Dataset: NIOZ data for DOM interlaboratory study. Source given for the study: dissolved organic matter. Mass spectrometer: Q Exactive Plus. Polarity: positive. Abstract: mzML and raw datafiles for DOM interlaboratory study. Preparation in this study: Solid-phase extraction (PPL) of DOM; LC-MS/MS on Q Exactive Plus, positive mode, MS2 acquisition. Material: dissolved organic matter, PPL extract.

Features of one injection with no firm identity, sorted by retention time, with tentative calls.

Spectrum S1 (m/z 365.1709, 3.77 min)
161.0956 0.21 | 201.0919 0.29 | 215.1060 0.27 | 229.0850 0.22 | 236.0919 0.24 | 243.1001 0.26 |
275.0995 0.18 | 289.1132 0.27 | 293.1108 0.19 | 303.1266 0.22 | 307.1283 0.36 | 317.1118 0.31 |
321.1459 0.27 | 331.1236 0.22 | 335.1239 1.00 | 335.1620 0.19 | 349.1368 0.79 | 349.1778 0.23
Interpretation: Precursor loses CH2O to 335.1620. Fragment formulas: 335.1239 C16H19N2O6+, 321.1459 C16H21N2O5+, 236.0919 C12H14NO4+, 201.0919 C13H13O2+. C18H25N2O6+; most likely C18H21NO6 as [M+NH4]+. No structure assigned. Estimated probability 0.75.

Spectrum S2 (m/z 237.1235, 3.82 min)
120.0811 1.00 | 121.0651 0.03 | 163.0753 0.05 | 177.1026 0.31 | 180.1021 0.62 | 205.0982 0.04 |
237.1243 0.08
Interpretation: Precursor loses C2H4O2 to 177.1026. Fragment formulas: 180.1021 C10H14NO2+, 177.1026 C10H13N2O+, 163.0753 C10H11O2+, 120.0811 C8H10N+. [M+H]+ of C12H16N2O3; probably methyl (2S)-2-[(2-aminoacetyl)amino]-3-phenylpropanoate, COC(=O)C(Cc1ccccc1)NC(=O)CN or a near isomer. Class: Carboxylic acids and derivatives. Estimated probability 0.75.
Chance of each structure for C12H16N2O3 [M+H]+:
methyl (2S)-2-[(2-aminoacetyl)amino]-3-phenylpropanoate, COC(=O)C(Cc1ccccc1)NC(=O)CN (0.75)
none of these (0.25)

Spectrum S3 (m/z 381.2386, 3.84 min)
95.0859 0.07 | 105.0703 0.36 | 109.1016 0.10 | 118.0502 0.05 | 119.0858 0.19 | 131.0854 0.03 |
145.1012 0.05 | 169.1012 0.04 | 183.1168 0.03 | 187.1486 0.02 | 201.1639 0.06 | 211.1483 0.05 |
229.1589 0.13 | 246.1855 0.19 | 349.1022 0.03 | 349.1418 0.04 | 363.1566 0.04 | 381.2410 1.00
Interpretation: Candidate ion formulas, none certain: C20H33N2O5+ 0.63. Top candidate: [M+H]+ of C20H32N2O5. Assuming C20H33N2O5+: fragment formulas: 246.1855 C16H24NO+, 119.0858 C9H11+, 105.0703 C8H9+. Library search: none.

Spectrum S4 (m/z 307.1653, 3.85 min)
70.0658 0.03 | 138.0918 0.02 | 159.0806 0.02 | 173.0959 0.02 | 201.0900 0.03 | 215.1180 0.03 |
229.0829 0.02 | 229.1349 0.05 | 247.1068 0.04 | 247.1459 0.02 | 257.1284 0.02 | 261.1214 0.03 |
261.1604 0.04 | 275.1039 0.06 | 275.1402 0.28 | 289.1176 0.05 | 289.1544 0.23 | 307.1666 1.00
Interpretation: Precursor loses H2O to 289.1544, CH4O to 275.1402, CH2O2 to 261.1604. Main product ions: 275.1402 C15H19N2O3+, 261.1604 C15H21N2O2+, 229.1349 C14H17N2O+. C16H23N2O4+; most likely C16H22N2O4 as [M+H]+. No structure assigned.

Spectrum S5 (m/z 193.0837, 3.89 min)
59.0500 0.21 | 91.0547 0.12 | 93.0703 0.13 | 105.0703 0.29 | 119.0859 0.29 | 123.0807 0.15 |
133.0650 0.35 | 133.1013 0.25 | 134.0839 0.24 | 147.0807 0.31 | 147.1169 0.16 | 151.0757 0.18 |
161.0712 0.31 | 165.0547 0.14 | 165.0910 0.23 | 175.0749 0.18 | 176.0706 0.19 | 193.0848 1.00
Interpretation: Fragments: 133.0650 C9H9O+, 105.0703 C8H9+. C9H14NaO3+; most likely C9H14O3 as [M+Na]+. No structure assigned. Estimated probability 0.76.

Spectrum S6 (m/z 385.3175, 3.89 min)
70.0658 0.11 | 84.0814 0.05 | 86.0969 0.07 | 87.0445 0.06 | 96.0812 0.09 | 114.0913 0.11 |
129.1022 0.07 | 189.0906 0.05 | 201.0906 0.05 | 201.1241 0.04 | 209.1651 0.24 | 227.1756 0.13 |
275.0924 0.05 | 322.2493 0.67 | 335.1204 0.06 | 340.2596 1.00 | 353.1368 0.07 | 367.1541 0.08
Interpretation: Precursor loses C2H7N to 340.2596. Low-mass fragments fit 129.1022 C6H13N2O+, 114.0913 C6H12NO+, 96.0812 C6H10N+, 87.0445 C4H7O2+, 86.0969 C5H12N+, 70.0658 C4H8N+. Candidate ion formulas, none certain: C20H41N4O3+ 0.40. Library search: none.

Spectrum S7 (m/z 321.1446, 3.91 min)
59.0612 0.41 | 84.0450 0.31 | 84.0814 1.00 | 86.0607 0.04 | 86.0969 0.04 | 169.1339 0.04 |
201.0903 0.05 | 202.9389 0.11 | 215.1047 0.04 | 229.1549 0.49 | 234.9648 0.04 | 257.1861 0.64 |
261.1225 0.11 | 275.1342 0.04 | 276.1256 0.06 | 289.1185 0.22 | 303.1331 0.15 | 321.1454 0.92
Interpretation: Precursor loses CH4O to 289.1185. The ion is C16H21N2O5+. This scan alone may not settle the call. Estimated probability 0.94.

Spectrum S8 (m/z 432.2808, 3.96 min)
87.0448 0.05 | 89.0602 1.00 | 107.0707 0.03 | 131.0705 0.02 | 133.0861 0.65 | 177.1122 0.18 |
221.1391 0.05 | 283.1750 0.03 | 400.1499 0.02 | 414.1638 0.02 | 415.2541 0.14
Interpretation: Fragment formulas: 415.2541 C18H39O10+, 221.1391 C10H21O5+, 177.1122 C8H17O4+, 133.0861 C6H13O3+, 89.0602 C4H9O2+, 87.0448 C4H7O2+. Likely Nonaethylene glycol, OCCOCCOCCOCCOCCOCCOCCOCCOCCO (C18H38O10, [M+NH4]+). Class: Organooxygen compounds. Estimated probability 0.87.
Chance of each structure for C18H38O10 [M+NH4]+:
Nonaethylene glycol, OCCOCCOCCOCCOCCOCCOCCOCCOCCO (0.87)
none of these (0.13)

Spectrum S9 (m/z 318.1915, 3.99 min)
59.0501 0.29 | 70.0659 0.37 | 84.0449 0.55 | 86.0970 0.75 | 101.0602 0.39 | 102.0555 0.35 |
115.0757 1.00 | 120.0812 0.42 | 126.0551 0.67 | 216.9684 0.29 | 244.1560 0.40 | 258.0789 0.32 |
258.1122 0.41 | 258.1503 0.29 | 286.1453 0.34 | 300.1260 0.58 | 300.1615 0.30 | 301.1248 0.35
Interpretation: Peaks explained: 244.1560 C12H22NO4+, 126.0551 C6H8NO2+, 120.0812 C8H10N+, 115.0757 C6H11O2+, 86.0970 C5H12N+, 84.0449 C4H6NO+. Best ion formula, uncertain: C15H28NO6+. Estimated probability 0.58.

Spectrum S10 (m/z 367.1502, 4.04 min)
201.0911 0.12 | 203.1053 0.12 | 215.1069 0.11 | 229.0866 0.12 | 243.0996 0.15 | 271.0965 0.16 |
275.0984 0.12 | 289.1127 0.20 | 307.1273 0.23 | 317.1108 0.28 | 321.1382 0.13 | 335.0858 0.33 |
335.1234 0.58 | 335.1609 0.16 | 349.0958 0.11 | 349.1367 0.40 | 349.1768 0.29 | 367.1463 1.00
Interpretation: No formula scored well. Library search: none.

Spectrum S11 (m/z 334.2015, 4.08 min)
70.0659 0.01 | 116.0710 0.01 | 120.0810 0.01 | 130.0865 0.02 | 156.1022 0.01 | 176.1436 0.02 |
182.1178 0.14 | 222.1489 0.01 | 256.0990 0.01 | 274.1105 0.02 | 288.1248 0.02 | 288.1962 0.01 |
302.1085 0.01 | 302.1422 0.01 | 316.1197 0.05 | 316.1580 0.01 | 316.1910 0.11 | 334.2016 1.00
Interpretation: Precursor loses H2O to 316.1910. Peaks explained: 316.1910 C19H26NO3+, 182.1178 C10H16NO2+, 176.1436 C12H18N+, 130.0865 C6H12NO2+, 116.0710 C5H10NO2+, 70.0659 C4H8N+. C19H28NO4+; most likely C19H27NO4 as [M+H]+. No structure assigned. Estimated probability 0.84.
Chance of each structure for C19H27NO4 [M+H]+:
Drotebanol, COc1ccc2c(c1OC)C13CCN(C)C(C2)C1(O)CCC(O)C3 (0.23)
C=C1CC(O)C2C(OC(=O)C2N2CCCCC2)C2C(C)C(=O)CC12 (0.05)
none of these (0.72)

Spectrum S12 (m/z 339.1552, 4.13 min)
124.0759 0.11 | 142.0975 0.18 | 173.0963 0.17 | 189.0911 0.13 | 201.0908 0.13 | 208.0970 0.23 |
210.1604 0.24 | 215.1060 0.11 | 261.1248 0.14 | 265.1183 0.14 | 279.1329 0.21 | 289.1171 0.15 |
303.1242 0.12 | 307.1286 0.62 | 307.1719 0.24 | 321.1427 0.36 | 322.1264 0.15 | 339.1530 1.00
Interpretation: Low-mass fragments fit 142.0975 C6H12N3O+, 124.0759 C7H10NO+. No formula scored well. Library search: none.

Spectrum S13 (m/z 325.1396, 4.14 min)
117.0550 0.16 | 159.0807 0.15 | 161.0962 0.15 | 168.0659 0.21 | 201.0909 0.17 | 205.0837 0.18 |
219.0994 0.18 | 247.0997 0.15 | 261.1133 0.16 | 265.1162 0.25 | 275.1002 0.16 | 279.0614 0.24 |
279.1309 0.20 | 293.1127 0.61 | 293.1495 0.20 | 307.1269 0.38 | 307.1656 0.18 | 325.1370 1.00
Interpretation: Low-mass fragments fit 168.0659 C8H10NO3+, 161.0962 C11H13O+, 117.0550 C5H9O3+. No formula scored well. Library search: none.

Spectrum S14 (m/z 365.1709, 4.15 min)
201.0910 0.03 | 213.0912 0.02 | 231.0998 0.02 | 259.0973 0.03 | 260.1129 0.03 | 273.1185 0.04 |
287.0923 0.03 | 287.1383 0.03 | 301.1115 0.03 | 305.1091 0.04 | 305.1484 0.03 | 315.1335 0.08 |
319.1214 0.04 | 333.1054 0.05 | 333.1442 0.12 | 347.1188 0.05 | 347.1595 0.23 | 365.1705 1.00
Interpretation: The ion is C18H25N2O6+. This scan alone may not settle the call.

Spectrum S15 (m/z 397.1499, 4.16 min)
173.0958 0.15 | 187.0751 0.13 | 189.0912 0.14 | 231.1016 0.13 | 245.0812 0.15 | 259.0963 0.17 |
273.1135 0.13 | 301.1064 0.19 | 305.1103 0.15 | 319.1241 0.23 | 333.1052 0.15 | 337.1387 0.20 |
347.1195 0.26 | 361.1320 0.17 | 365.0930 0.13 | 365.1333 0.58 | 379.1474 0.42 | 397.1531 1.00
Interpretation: No formula scored well. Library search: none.

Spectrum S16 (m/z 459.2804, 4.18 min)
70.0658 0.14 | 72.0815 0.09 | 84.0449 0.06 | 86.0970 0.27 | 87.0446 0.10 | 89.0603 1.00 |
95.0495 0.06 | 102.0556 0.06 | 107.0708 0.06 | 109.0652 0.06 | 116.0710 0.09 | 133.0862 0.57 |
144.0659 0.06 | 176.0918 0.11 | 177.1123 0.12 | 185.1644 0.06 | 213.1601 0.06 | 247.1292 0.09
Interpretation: Low-mass fragments fit 133.0862 C6H13O3+, 116.0710 C5H10NO2+, 107.0708 C4H11O3+, 89.0603 C4H9O2+, 87.0446 C4H7O2+, 86.0970 C5H12N+, 72.0815 C4H10N+, 70.0658 C4H8N+. Commonly read as 133.0862 (polyethylene glycol unit), 89.0603 (polyethylene glycol unit), 86.0970 (leucine or isoleucine immonium), though other structures fit. No formula scored well. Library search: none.

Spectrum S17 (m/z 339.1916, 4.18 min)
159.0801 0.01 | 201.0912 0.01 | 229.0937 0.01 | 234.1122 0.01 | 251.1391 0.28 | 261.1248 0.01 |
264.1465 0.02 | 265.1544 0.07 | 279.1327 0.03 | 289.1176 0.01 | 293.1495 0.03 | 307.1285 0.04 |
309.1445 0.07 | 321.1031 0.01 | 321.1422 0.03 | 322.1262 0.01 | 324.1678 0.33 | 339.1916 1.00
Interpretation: Best ion formula, uncertain: C17H27N2O5+. This scan alone may not settle the call.

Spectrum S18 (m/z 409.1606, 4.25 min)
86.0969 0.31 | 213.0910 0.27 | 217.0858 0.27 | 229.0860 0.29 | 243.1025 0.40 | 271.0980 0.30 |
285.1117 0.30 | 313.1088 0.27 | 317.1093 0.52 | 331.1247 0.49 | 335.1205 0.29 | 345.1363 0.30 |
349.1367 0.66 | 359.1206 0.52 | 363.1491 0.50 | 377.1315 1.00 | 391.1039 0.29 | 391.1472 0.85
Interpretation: Low-mass fragments fit 86.0969 C5H12N+. Commonly read as 86.0969 (leucine or isoleucine immonium), though other structures fit. No formula scored well. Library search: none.

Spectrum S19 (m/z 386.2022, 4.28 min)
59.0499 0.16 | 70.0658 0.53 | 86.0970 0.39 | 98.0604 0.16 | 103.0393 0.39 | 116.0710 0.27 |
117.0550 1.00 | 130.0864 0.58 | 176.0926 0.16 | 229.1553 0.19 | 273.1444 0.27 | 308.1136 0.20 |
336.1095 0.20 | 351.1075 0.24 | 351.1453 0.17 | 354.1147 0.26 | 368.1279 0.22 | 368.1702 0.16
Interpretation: Low-mass fragments fit 130.0864 C6H12NO2+, 117.0550 C5H9O3+, 116.0710 C5H10NO2+, 103.0393 C4H7O3+, 98.0604 C5H8NO+, 86.0970 C5H12N+, 70.0658 C4H8N+. Commonly read as 86.0970 (leucine or isoleucine immonium), 70.0658 (proline immonium), though other structures fit. Candidate ion formulas, none certain: C15H32NO10+ 0.50. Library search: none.

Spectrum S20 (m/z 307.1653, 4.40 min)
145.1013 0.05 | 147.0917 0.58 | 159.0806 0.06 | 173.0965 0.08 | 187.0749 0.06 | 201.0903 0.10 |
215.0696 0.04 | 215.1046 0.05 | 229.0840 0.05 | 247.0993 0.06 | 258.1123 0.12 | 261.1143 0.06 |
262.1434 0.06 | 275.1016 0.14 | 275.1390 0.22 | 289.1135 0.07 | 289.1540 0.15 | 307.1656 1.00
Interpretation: Precursor loses CH4O to 275.1390, CH3NO to 262.1434. Main product ions: 275.1390 C15H19N2O3+, 147.0917 C9H11N2+. Best ion formula, uncertain: C16H23N2O4+. Estimated probability 0.59.

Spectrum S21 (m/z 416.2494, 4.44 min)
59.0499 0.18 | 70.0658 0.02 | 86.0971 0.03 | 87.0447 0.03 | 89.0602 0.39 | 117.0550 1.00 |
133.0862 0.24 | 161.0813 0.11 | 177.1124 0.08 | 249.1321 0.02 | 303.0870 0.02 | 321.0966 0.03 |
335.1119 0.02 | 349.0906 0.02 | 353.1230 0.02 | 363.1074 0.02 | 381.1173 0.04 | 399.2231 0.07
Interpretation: Fragments: 133.0862 C6H13O3+, 117.0550 C5H9O3+, 89.0602 C4H9O2+, 59.0499 C3H7O+. Tentatively COC(=O)COCCOCCOCCOCCOCCOCCOCCO or a related isomer (C17H34O10, [M+NH4]+). Class: Carboxylic acids and derivatives. Estimated probability 0.52.
Chance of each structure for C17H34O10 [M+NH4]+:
COC(=O)COCCOCCOCCOCCOCCOCCOCCO (0.38)
none of these (0.62)

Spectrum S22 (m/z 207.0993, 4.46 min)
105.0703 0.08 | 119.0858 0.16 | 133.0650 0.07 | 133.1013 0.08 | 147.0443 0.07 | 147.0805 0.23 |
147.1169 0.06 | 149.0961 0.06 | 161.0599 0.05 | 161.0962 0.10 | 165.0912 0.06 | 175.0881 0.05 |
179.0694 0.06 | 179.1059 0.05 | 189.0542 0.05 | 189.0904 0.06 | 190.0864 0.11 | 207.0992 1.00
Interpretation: Precursor loses H2O to 189.0904, CO to 179.1059, C2H4 to 179.0694. Fragments: 149.0961 C10H13O+, 147.0805 C10H11O+, 133.1013 C10H13+, 133.0650 C9H9O+, 119.0858 C9H11+, 105.0703 C8H9+. C10H16NaO3+; most likely C10H16O3 as [M+Na]+. No structure assigned. Estimated probability 0.79.

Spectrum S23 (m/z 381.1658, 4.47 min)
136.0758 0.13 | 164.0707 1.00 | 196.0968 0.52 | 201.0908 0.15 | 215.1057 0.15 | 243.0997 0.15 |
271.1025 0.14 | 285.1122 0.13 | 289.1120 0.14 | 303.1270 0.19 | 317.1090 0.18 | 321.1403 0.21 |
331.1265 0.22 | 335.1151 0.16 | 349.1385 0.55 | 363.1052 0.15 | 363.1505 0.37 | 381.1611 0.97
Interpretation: Reads as calcium adduct ion (CaC12H29N4O7+). Estimated probability 0.51.

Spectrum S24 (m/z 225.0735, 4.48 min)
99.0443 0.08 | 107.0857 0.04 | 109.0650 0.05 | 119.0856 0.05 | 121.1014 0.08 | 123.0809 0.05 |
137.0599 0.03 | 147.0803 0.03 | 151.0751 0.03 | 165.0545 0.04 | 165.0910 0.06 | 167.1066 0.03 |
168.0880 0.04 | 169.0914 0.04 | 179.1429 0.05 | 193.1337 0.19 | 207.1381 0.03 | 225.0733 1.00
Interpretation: Best ion formula, uncertain: C9H14NaO5+. The call may need more than this one scan.

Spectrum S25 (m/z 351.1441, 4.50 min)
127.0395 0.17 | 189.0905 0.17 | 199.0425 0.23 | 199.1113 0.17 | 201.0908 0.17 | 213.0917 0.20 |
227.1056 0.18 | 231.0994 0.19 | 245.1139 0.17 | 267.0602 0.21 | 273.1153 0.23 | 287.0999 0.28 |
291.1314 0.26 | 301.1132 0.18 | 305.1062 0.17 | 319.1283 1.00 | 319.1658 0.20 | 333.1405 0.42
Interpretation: Low-mass fragments fit 127.0395 C6H7O3+. No formula scored well. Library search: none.
